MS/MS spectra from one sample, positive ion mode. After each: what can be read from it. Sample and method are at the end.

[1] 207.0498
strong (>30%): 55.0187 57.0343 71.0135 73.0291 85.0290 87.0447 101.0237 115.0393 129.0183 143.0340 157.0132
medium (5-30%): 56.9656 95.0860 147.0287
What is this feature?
Ion C7H11O7+, likely [M+H]+ of C7H10O7; structure open. Collision energy 27.5.
Assigned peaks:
- 55.0187 = C3H3O+
- 57.0343 = C3H5O+
- 71.0135 = C3H3O2+
- 73.0291 = C3H5O2+
- 85.0290 = C4H5O2+
- 87.0447 = C4H7O2+
- 101.0237 = C4H5O3+
- 115.0393 = C5H7O3+ (C2H4O4 lost)
- 129.0183 = C5H5O4+ (C2H6O3 lost)
- 143.0340 = C6H7O4+ (CH2O2 + H2O lost)
- 147.0287 = C5H7O5+ (C2H4O2 lost)
- 157.0132 = C6H5O5+ (CH6O2 lost)

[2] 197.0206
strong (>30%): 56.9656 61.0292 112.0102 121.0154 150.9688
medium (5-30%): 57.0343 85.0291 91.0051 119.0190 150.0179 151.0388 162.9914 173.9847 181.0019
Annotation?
No annotation. Collision energy 27.5.

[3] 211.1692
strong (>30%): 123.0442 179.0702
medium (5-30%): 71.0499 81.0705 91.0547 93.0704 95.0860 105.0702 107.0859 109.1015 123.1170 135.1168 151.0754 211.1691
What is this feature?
Ion C13H23O2+, likely [M+H]+ of C13H22O2; structure open. Collision energy 27.5.
Assigned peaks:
- 71.0499 = C4H7O+
- 81.0705 = C6H9+
- 91.0547 = C7H7+
- 93.0704 = C7H9+
- 95.0860 = C7H11+
- 105.0702 = C8H9+
- 107.0859 = C8H11+
- 109.1015 = C8H13+
- 123.1170 = C9H15+ (C4H8O2 lost)
- 135.1168 = C10H15+ (C3H8O2 lost)
- 211.1691 = C13H23O2+ precursor

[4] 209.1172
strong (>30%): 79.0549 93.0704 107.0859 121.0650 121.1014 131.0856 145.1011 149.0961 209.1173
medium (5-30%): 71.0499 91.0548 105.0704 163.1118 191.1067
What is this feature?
[M+H-H2O]+ of C12H18O4; a weak lead is 12-hydroxyjasmonic acid, O=C(O)CC1CCC(=O)C1CC=CCCO or something close to it. Collision energy 27.5.
Possible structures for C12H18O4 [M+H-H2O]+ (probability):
- 12-hydroxyjasmonic acid, O=C(O)CC1CCC(=O)C1CC=CCCO 0.23
- 4'-hydroxyjasmonic acid, CC(O)C=CCC1C(=O)CCC1CC(=O)O 0.06
- other 0.71
Assigned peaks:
- 71.0499 = C4H7O+
- 79.0549 = C6H7+
- 91.0548 = C7H7+
- 93.0704 = C7H9+
- 105.0704 = C8H9+
- 107.0859 = C8H11+
- 121.0650 = C8H9O+ (C4H8O2 lost)
- 121.1014 = C9H13+ (C3H4O3 lost)
- 131.0856 = C10H11+ (C2H6O3 lost)
- 145.1011 = C11H13+ (CH2O2 + H2O lost)
- 149.0961 = C10H13O+ (C2H4O2 lost)
- 163.1118 = C11H15O+ (CH2O2 lost)
- 191.1067 = C12H15O2+ (H2O lost)
- 209.1173 = C12H17O3+ precursor

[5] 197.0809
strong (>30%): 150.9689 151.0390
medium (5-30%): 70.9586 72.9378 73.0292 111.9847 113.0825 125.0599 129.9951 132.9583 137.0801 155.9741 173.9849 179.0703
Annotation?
Ion formula probably C10H13O4+. The call may need more than this one scan. Collision energy 27.5.
Possible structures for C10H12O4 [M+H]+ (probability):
- beta-Hydroxypropiovanillone, COc1cc(C(=O)CCO)ccc1O 0.27
- other 0.73
Assigned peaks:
- 73.0292 = C3H5O2+
- 125.0599 = C7H9O2+ (C3H4O2 lost)
- 151.0390 = C8H7O3+ (C2H6O lost)
- 179.0703 = C10H11O3+ (H2O lost)

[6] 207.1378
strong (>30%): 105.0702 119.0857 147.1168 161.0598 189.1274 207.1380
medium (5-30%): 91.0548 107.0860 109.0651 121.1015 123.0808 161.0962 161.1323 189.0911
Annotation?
Ion formula C13H19O2+; adduct and structure open. Collision energy 27.5.
Assigned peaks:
- 91.0548 = C7H7+
- 105.0702 = C8H9+
- 107.0860 = C8H11+
- 109.0651 = C7H9O+ (C6H10O lost)
- 119.0857 = C9H11+ (C4H8O2 lost)
- 121.1015 = C9H13+ (C4H6O2 lost)
- 123.0808 = C8H11O+ (C5H8O lost)
- 147.1168 = C11H15+ (C2H4O2 lost)
- 161.0962 = C11H13O+ (C2H6O lost)
- 161.1323 = C12H17+ (CH2O2 lost)
- 189.1274 = C13H17O+ (H2O lost)
- 207.1380 = C13H19O2+ precursor

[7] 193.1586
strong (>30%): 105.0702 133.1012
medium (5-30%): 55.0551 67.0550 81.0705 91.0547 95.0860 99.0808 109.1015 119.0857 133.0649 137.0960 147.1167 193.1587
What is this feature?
Ion C13H21O+, likely [M+H]+ of C13H20O; structure open. Collision energy 27.5.
Assigned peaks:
- 55.0551 = C4H7+
- 67.0550 = C5H7+
- 81.0705 = C6H9+
- 91.0547 = C7H7+
- 95.0860 = C7H11+ (C6H10O lost)
- 99.0808 = C6H11O+ (C7H10 lost)
- 105.0702 = C8H9+ (C5H12O lost)
- 109.1015 = C8H13+ (C5H8O lost)
- 119.0857 = C9H11+ (C4H10O lost)
- 133.1012 = C10H13+ (C3H8O lost)
- 137.0960 = C9H13O+ (C4H8 lost)
- 147.1167 = C11H15+ (C2H6O lost)
- 193.1587 = C13H21O+ precursor

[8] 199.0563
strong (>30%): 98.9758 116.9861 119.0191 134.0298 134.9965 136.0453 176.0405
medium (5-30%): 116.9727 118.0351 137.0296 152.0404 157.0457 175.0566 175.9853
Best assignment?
Neutral losses: C2H2O to 157.0457. Collision energy 27.5.

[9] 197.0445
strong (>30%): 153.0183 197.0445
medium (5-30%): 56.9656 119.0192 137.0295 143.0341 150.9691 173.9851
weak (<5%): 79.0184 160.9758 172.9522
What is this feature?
Ion formula probably C9H9O5+. Collision energy 27.5.
Assigned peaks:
- 79.0184 = C5H3O+
- 143.0341 = C6H7O4+ (C3H2O lost)
- 153.0183 = C7H5O4+ (C2H4O lost)
- 197.0445 = C9H9O5+ precursor

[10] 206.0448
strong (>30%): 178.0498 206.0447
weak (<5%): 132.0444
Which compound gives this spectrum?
Tentatively xanthurenic acid, O=C(O)c1cc(O)c2cccc(O)c2n1 (C10H7NO4, [M+H]+). Likely class: Quinolines and derivatives. Collision energy 27.5.
Possible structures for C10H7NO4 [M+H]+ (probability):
- xanthurenic acid, O=C(O)c1cc(O)c2cccc(O)c2n1 0.65
- other 0.35
Assigned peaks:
- 132.0444 = C8H6NO+ (C2H2O3 lost)
- 178.0498 = C9H8NO3+ (CO lost)
- 206.0447 = C10H8NO4+ precursor

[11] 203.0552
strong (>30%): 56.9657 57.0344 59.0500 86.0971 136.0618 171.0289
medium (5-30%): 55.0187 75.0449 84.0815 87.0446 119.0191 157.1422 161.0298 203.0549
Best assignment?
Neutral losses: CH4O to 171.0289. Low-mass fragments fit 171.0289 C7H7O5+. Collision energy 27.5.

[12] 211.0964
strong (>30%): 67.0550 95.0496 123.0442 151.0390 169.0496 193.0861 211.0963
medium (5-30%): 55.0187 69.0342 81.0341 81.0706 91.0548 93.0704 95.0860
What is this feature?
Ion C11H15O4+, likely [M+H]+ of C11H14O4; structure open. Collision energy 27.5.
Assigned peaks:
- 55.0187 = C3H3O+
- 67.0550 = C5H7+
- 69.0342 = C4H5O+
- 81.0341 = C5H5O+
- 81.0706 = C6H9+
- 91.0548 = C7H7+
- 93.0704 = C7H9+
- 95.0496 = C6H7O+
- 95.0860 = C7H11+
- 123.0442 = C7H7O2+ (C4H8O2 lost)
- 151.0390 = C8H7O3+ (C3H8O lost)
- 169.0496 = C8H9O4+ (C3H6 lost)
- 193.0861 = C11H13O3+ (H2O lost)
- 211.0963 = C11H15O4+ precursor

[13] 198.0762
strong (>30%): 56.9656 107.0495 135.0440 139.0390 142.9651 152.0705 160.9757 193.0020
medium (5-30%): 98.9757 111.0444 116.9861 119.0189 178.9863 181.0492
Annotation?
[M+H]+ of C9H11NO4; a weak lead is dopa, NC(Cc1ccc(O)c(O)c1)C(=O)O or something close to it. Collision energy 27.5.

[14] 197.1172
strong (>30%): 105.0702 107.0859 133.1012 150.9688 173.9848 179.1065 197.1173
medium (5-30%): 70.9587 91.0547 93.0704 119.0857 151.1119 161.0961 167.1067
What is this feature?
[M+H]+ of C11H16O3, probably Loliolide, CC1(C)CC(O)CC2(C)OC(=O)C=C12. Collision energy 27.5.
Possible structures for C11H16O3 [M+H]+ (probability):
- Loliolide, CC1(C)CC(O)CC2(C)OC(=O)C=C12 0.72
- CC1C2CC(C1CO)C1C(=O)OCC21 0.05
- other 0.23
Assigned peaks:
- 91.0547 = C7H7+
- 93.0704 = C7H9+
- 105.0702 = C8H9+ (C3H8O3 lost)
- 107.0859 = C8H11+ (C3H6O3 lost)
- 119.0857 = C9H11+ (C2H6O3 lost)
- 133.1012 = C10H13+ (CH2O2 + H2O lost)
- 151.1119 = C10H15O+ (CH2O2 lost)
- 161.0961 = C11H13O+ (2 H2O lost)
- 167.1067 = C10H15O2+ (CH2O lost)
- 179.1065 = C11H15O2+ (H2O lost)
- 197.1173 = C11H17O3+ precursor

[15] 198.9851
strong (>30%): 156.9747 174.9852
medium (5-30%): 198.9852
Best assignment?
Likely inorganic or metal-containing ion. Collision energy 27.5.

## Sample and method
Source given for the study: Cheniella glauca
Mass spectrometer: Q Exactive
Title: Reference metabolome of Cheniella glauca, several tissues, redundant spectra removed
